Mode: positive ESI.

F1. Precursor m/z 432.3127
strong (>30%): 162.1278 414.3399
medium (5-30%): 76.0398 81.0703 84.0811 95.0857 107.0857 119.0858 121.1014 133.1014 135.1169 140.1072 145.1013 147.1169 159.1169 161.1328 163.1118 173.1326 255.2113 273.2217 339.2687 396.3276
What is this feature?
Small ions: 173.1326 C13H17+, 163.1118 C11H15O+, 162.1278 C11H16N+, 161.1328 C12H17+, 159.1169 C12H15+, 147.1169 C11H15+, 145.1013 C11H13+, 140.1072 C8H14NO+, 135.1169 C10H15+, 133.1014 C10H13+, 119.0858 C9H11+, 107.0857 C8H11+, 95.0857 C7H11+, 84.0811 C5H10N+, 81.0703 C6H9+, 76.0398 C2H6NO2+. Elutes at 3.0 min.

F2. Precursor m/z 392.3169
strong (>30%): 357.2789 [C24H37O2+] 374.3056 [C24H40NO2+]
medium (5-30%): 81.0701 [C6H9+] 83.0858 [C6H11+] 93.0701 [C7H9+] 95.0856 [C7H11+] 105.0701 [C8H9+] 107.0856 [C8H11+] 109.1013 [C8H13+] 119.0860 [C9H11+] 121.1011 133.1012 [C10H13+] 135.1172 [C10H15+] 147.1168 [C11H15+] 149.0234 [C8H5O3+] 149.1323 [C11H17+] 159.1171 [C12H15+] 161.1329 [C12H17+] 163.1481 [C12H19+] 215.1800 [C16H23+] 221.1537 [C14H21O2+] 392.3163 [precursor]
Annotation?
Tentatively CC(CCC(=O)O)C1CCC2C3C(O)CC4CC(N)CCC4(C)C3CCC12C or a related isomer (C24H41NO3, [M+H]+). Class: Steroids and steroid derivatives. Confidence 0.51. Elutes at 3.0 min.
Chance of each structure for C24H41NO3 [M+H]+: CC(CCC(=O)O)C1CCC2C3C(O)CC4CC(N)CCC4(C)C3CCC12C 7%; CC(CCC(=O)O)C1CCC2C3CCC4CC(N)CCC4(C)C3CC(O)C12C 7%; not listed 86%

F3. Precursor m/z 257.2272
strong (>30%): 141.0549 147.1172 [C11H15+] 257.2267 [precursor]
medium (5-30%): 73.0652 81.0338 81.0700 [C6H9+] 83.0857 [C6H11+] 93.0700 [C7H9+] 95.0858 [C7H11+] 105.0699 [C8H9+] 109.0286 109.1016 [C8H13+] 119.0857 [C9H11+] 121.1012 133.1017 [C10H13+] 135.1171 [C10H15+] 139.0394 149.1328 [C11H17+] 161.1323 [C12H17+] 175.1484 [C13H19+] 185.0807 229.1702
Which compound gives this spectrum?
Tentative composition C19H29+. Confidence 0.79. Elutes at 2.9 min.
Chance of each structure for C19H28 [M+H]+: CC12CC=CCC1C1CC=C3CCCCC3C1CC2 4%; CC12CC=C3C(CCC4CCC=CC34C)C1CCC2 4%; CC12CC=C3C(CCC4CC=CCC34C)C1CCC2 3%; not listed 89%

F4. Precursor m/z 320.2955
strong (>30%): 91.0544 [C7H7+] 320.2951 [precursor]
medium (5-30%): 228.2327 [C14H30NO+]
Identity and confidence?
C21H38NO+; most likely C21H38NO as [M]+. No structure assigned. Class: Benzene and substituted derivatives. Confidence 0.92. Elutes at 2.9 min.
Chance of each structure for C21H38NO [M]+: benzyl-(12-hydroxydodecyl)-dimethylazanium, C[N+](C)(CCCCCCCCCCCCO)Cc1ccccc1 30%; benzyl-(2-hydroxydodecyl)-dimethylazanium, CCCCCCCCCCC(O)C[N+](C)(C)Cc1ccccc1 12%; benzyl-(11-hydroxydodecyl)-dimethylazanium, CC(O)CCCCCCCCCC[N+](C)(C)Cc1ccccc1 10%; not listed 48%

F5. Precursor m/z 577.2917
strong (>30%): 86.0966 [C5H12N+] 474.1914 [C28H28NO6+]
medium (5-30%): 112.0758 [C6H10NO+] 135.0443 [C8H7O2+] 136.0395 [C7H6NO2+] 166.0866 [C9H12NO2+] 192.1022 [C11H14NO2+] 195.0805 [C14H11O+] 210.1126 [C11H16NO3+] 211.0755 [C14H11O2+] 213.0553 [C13H9O3+] 213.0907 [C14H13O2+] 225.0547 [C14H9O3+] 239.0707 [C15H11O3+] 333.1120 [C21H17O4+] 352.1548 [C21H22NO4+] 361.1072 [C22H17O5+] 370.1653 [C21H24NO5+] 464.2065 [C27H30NO6+] 492.2020 [C28H30NO7+] 577.2993
weak (<5%): 140.1070 [C8H14NO+]
What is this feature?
C33H41N2O7+; most likely C33H40N2O7 as [M+H]+. No structure assigned. Confidence 0.76. Elutes at 3.0 min.

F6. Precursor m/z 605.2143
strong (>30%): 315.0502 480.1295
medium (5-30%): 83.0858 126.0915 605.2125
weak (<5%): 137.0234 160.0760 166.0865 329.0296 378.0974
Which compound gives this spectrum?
Small ions: 126.0915 C7H12NO+, 83.0858 C6H11+. Formula candidates: C32H33N2O10+ (score 0.33, explains 95%). Elutes at 3.2 min.

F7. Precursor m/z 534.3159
strong (>30%): 104.1071 [C5H14NO+] 475.2435 [C21H41NaO8P+]
medium (5-30%): 86.0967 [C5H12N+] 146.9819 [C2H5NaO4P+] 351.2511 [C19H36NaO4+] 534.3152 [precursor]
weak (<5%): 95.0856 121.1010
What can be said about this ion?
A weak lead: LPC 16:0;O, C24H50NO8P, [M+Na]+. Confidence 0.96. Elutes at 3.1 min.

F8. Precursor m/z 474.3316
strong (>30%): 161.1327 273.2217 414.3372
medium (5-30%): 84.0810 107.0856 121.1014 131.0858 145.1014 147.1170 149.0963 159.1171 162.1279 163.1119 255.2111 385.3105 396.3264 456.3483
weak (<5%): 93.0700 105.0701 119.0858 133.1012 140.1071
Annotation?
Small ions: 163.1119 C11H15O+, 162.1279 C11H16N+, 161.1327 C12H17+, 159.1171 C12H15+, 149.0963 C10H13O+, 147.1170 C11H15+, 145.1014 C11H13+, 131.0858 C10H11+, 107.0856 C8H11+, 84.0810 C5H10N+. Elutes at 3.2 min.

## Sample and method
Listed for the study as a whole: Homo sapiens, Solanum lycopersicum
Mass spectrometer: Q Exactive
Study design: Benchmark dataset of mixtures of four extracts (human serum reference material, two human fecal samples, tomato seedling) combined at defined ratios. Runs were acquired on a Q Exactive under three chromatographic conditions to test ordination methods on gradients of sample proportions.
Sample metadata: extract: 70/30 methanol/water, SPE; group: mixture percent fecal 1_fecal 2_tomato_serum: 0_50_0_50; material: mixture of extracts; method: C18-RTshift chromatography, positive mode, Q Exactive
Dataset: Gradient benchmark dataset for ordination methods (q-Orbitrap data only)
